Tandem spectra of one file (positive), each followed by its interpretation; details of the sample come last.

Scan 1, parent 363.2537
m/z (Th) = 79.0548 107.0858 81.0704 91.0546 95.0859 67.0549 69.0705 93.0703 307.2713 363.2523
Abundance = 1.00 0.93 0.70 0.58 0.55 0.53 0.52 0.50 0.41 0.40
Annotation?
By mass alone: 107.0858 C8H11+, 95.0859 C7H11+, 93.0703 C7H9+, 91.0546 C7H7+, 81.0704 C6H9+, 79.0548 C6H7+, 69.0705 C5H9+, 67.0549 C5H7+. Elutes at 161 s.

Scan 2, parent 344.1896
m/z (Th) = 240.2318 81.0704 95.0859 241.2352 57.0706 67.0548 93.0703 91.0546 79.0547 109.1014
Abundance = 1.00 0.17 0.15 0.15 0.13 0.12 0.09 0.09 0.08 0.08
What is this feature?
Tentative composition C17H30NO4S+. A better scan would help confirm this. Elutes at 161 s.
Assigned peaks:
m/z 240.2318 C15H30NO+ (loss of C2O3S)
m/z 109.1014 C8H13+
m/z 95.0859 C7H11+
m/z 93.0703 C7H9+
m/z 91.0546 C7H7+
m/z 81.0704 C6H9+
m/z 79.0547 C6H7+
m/z 67.0548 C5H7+
m/z 57.0706 C4H9+

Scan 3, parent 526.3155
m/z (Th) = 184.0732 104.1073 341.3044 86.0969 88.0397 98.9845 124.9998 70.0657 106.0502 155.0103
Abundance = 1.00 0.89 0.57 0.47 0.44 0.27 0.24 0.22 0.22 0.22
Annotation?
A weak lead: LPS 18:0, C24H48NO9P, [M+H]+. Elutes at 161 s.
Assigned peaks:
m/z 341.3044 C21H41O3+ (loss of C3H8NO6P)
m/z 184.0732 C5H15NO4P+
m/z 155.0103 C3H8O5P+
m/z 124.9998 C2H6O4P+
m/z 106.0502 C3H8NO3+
m/z 104.1073 C5H14NO+
m/z 98.9845 H4O4P+
m/z 88.0397 C3H6NO2+
m/z 86.0969 C5H12N+
m/z 70.0657 C4H8N+

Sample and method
Sample origin: Mus musculus
Acquired on: Q Exactive Plus
Preparation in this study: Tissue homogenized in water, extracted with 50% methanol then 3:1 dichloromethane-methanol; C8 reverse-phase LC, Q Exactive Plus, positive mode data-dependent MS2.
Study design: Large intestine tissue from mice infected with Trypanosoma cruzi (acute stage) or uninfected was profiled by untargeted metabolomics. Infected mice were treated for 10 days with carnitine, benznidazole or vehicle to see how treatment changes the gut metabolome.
Material: large intestine tissue
Time: 10 days of treatment
Intestine segment position: C
Health: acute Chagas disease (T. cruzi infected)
Treatment: benznidazole
Study: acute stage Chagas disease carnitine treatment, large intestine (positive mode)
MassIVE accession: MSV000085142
